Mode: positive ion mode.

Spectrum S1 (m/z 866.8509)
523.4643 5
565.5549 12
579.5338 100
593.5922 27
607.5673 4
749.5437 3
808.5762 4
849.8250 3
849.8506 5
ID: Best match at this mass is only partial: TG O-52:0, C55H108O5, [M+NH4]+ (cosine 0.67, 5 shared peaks). Retention time: 11.5 min.

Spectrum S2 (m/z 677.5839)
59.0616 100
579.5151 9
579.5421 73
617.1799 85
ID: Tentative composition C41H77N2O5+. This ion alone may not settle the call. Retention time: 7.8 min.

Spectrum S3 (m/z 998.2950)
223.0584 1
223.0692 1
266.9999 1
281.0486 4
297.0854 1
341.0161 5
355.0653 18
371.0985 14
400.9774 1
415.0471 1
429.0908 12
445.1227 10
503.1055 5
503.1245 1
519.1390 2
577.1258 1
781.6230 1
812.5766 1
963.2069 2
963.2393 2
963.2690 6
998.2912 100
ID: Reads as siloxane background ion. Retention time: 7.3 min.

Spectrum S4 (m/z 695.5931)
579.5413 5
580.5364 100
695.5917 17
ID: Ion formula C41H79N2O6+; adduct and structure open. This ion alone may not settle the call. Retention time: 8.4 min.

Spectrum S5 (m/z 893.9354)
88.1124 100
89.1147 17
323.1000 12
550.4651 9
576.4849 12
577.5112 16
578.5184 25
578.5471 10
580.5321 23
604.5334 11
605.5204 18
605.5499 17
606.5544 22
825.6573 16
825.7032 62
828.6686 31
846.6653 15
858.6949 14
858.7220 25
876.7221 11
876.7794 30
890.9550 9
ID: Small ions: 88.1124 C5H14N+. Retention time: 10.1 min.

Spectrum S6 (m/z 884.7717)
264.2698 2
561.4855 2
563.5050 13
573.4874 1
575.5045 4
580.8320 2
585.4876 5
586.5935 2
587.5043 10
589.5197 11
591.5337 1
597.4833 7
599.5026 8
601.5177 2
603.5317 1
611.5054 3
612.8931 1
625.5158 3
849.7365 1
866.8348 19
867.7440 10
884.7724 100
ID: Ion formula C56H102NO6+; adduct and structure open. Class: Glycerolipids. Retention time: 10.2 min.
Fragment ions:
- 561.4855 = C36H65O4+
- 573.4874 = C37H65O4+
- 575.5045 = C37H67O4+
- 585.4876 = C38H65O4+
- 586.5935 = C40H76NO+
- 587.5043 = C38H67O4+
- 589.5197 = C38H69O4+
- 591.5337 = C38H71O4+
- 599.5026 = C39H67O4+
- 601.5177 = C39H69O4+
- 603.5317 = C39H71O4+
- 611.5054 = C40H67O4+
- 625.5158 = C41H69O4+
- 867.7440 = C56H99O6+ (loss of NH3)
- 884.7724 = C56H102NO6+ (precursor)

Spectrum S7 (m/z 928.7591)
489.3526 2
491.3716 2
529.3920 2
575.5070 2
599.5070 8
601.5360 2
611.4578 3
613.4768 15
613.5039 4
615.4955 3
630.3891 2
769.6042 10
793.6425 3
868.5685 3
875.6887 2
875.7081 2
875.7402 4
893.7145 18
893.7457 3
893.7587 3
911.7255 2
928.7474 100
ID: Tentative composition C57H102NO8+. The call may need more than this one scan. Retention time: 8.3 min.

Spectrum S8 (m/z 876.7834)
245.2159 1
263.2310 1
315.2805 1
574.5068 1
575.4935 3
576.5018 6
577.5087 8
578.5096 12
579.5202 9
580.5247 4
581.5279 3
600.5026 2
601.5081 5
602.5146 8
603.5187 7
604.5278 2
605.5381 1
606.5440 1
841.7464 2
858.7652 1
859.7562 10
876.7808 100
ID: Losses from the precursor: NH3 to 859.7562, H2O + NH3 to 841.7464. Retention time: 10.3 min.

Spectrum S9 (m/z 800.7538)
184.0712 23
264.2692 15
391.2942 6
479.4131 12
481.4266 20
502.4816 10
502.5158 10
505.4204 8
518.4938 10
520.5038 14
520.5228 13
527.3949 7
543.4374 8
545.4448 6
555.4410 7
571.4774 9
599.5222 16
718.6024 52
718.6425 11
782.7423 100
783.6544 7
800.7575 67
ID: Tentative composition C52H98NO4+. A better scan would help confirm this. Retention time: 9.5 min.

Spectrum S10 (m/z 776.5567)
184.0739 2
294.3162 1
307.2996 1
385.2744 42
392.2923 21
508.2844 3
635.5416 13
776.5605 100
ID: A weak lead: PE O-40:7, C45H78NO7P, [M+H]+. Retention time: 7.3 min.
Fragment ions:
- 385.2744 = C25H37O3+
- 635.5416 = C43H71O3+ (loss of C2H8NO4P)
- 776.5605 = C45H79NO7P+ (precursor)

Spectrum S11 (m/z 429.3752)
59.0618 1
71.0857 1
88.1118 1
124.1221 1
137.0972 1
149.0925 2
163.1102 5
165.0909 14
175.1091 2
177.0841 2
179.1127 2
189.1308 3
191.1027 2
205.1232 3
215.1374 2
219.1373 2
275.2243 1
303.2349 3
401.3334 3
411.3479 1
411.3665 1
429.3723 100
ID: Tentative composition C29H49O2+. A better scan would help confirm this. Retention time: 8.6 min.

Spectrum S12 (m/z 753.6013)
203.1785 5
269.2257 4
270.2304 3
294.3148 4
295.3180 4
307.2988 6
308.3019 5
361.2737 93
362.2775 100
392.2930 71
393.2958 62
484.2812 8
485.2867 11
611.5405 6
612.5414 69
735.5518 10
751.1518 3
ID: Formula candidates: C43H81N2O8+ 0.09. Retention time: 7.4 min.

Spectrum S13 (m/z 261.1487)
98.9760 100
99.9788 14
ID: Tentative composition C16H21O3+. Possibly formed in the source. Retention time: 8.2 min.

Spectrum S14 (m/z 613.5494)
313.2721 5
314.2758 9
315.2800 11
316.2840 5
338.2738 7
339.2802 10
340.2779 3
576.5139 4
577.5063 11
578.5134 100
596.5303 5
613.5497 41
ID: Tentative composition C36H73N2O5+. Retention time: 7.6 min.
Fragment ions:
- 313.2721 = C19H37O3+
- 315.2800 = C21H35N2+
- 577.5063 = C36H67NO4+•
- 578.5134 = C36H68NO4+ (loss of H2O + NH3)
- 613.5497 = C36H73N2O5+ (precursor)

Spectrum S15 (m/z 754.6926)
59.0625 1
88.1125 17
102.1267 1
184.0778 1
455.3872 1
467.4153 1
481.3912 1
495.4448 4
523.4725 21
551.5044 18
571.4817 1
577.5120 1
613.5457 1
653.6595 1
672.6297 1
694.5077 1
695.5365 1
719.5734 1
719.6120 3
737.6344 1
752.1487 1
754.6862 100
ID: Ion formula C46H92NO6+; adduct and structure open. Class: Glycerolipids. A better scan would help confirm this. Retention time: 9.2 min.
Fragment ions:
- 523.4725 = C33H63O4+
- 551.5044 = C35H67O4+
- 754.6862 = C46H92NO6+ (precursor)

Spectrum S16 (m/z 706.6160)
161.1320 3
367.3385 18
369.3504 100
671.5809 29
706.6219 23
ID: A weak lead: CE 20:4;O, C47H76O3, [M+NH4]+. A better scan would help confirm this. Retention time: 9.3 min.
Fragment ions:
- 369.3504 = C27H45+

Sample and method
Run details: run type: pooled QC; method: positive mode QTOF
Project: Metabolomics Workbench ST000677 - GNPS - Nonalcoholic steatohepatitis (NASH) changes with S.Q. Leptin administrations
